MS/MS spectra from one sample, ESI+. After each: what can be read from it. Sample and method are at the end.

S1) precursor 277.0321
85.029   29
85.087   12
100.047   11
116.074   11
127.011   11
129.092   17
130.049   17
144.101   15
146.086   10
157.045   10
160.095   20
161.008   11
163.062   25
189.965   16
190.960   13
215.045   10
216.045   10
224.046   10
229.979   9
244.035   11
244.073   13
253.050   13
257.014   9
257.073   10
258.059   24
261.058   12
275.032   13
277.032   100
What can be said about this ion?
Small ions: 85.029 C4H5O2+. Eluted at 0.3 min.

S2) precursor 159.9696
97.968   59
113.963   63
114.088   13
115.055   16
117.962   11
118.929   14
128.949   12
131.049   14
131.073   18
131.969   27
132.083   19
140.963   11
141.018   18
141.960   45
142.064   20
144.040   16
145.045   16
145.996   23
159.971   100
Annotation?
Best ion formula, uncertain: C4H2NO4S+. The call may need more than this one scan. Eluted at 0.5 min.

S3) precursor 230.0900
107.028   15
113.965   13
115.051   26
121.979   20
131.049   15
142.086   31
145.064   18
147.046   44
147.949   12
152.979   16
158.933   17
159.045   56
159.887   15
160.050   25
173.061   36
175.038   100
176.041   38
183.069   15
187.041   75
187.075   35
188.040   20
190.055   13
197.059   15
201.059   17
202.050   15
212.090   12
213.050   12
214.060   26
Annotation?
Best ion formula, uncertain: C14H13O3+. What was isolated is the M+1 isotope of that ion. Eluted at 0.6 min.

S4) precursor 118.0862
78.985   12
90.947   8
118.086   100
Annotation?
Best ion formula, uncertain: C5H12NO2+. Eluted at 0.6 min.

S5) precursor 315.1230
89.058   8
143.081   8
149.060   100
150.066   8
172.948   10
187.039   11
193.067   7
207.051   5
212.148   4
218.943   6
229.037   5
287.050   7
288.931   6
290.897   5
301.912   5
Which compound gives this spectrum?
Best ion formula, uncertain: C18H19O5+. (p = 0.79). Eluted at 0.7 min.
Fragment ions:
149.060 = C9H9O2+ (C9H10O3 lost)
187.039 = C11H7O3+ (C7H12O2 lost)
Candidates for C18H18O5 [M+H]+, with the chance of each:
11% Diethylene glycol dibenzoate, O=C(OCCOCCOC(=O)c1ccccc1)c1ccccc1
89% something else

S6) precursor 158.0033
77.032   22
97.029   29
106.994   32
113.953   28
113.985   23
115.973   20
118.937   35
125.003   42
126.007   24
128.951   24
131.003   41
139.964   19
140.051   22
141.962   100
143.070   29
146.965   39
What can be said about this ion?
Reads as inorganic or metal-containing ion. A better scan would help confirm this. (p = 0.71). Eluted at 0.9 min.

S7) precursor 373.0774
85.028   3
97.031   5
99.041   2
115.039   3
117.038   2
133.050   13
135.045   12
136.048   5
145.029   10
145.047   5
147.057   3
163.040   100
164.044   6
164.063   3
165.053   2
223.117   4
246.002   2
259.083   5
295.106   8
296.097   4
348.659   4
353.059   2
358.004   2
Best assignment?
Formula candidates: C12H19N2NaO8P+ (80% of fragment height). Eluted at 1.2 min.

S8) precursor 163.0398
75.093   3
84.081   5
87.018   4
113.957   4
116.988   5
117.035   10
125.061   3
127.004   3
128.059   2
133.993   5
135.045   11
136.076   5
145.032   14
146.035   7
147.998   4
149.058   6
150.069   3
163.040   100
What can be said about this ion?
Precursor loses CO to 135.045, CH2O2 to 117.035. Small ions: 84.081 C5H10N+. Commonly read as 84.081 (lysine or pipecolate immonium), though other structures fit. Eluted at 1.2 min.

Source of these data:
Organism: Citrus sinensis
MS platform: maXis 4G
Study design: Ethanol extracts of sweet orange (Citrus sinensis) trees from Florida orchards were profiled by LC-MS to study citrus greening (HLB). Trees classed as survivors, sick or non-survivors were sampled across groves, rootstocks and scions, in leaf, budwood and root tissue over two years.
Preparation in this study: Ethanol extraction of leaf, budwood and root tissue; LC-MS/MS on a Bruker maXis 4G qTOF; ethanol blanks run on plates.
Setting: orchard grove
Strain: Ruby Red scion
Material: Budwood
Genotype: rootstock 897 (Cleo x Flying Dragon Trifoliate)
Extract: ethanol
Health: Survivor
Disease rating: 2
Dataset: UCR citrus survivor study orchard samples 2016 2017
